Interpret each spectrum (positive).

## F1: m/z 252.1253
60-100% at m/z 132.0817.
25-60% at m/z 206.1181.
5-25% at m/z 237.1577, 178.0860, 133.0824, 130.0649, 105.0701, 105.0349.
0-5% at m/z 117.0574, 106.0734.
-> Ion C13H18NO4+, likely [M+H]+ of C13H17NO4; structure open. Likely class: Carboxylic acids and derivatives. A better scan would help confirm this. Estimated probability 0.92. Elutes at 2.2 min.
Structure candidates for C13H17NO4 [M+H]+, most likely first: 2-[(2-ethoxy-2-oxoethyl)amino]-3-phenylpropanoic acid, CCOC(=O)CNC(Cc1ccccc1)C(=O)O 19%; other 81%

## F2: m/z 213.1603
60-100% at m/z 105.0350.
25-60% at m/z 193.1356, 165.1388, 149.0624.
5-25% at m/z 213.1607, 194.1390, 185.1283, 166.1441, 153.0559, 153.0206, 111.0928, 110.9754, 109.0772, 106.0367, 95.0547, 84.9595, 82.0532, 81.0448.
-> Assigned ions: 185.1283 C9H17N2O2+, 165.1388 C10H17N2+, 111.0928 C6H11N2+, 109.0772 C6H9N2+, 105.0350 C7H5O+, 81.0448 C4H5N2+. Best ion formula, uncertain: C11H21N2O2+. Estimated probability 0.79. Elutes at 2.3 min.

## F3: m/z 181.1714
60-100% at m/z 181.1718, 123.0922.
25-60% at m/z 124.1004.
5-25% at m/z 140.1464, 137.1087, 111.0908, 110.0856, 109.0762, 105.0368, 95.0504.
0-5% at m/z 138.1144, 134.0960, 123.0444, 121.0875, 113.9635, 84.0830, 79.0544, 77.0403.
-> Assigned ions: 123.0922 C7H11N2+, 111.0908 C6H11N2+, 109.0762 C6H9N2+. Best ion formula, uncertain: C11H21N2+. Estimated probability 0.65. Elutes at 3.9 min.

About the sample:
Source: Homo sapiens
Instrument: maXis
Preparation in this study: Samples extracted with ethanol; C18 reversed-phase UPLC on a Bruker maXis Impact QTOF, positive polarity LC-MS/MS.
Clinical group: healthy late preterm infant
Method: C18 RP-UPLC maXis Impact positive mode
Material: feces
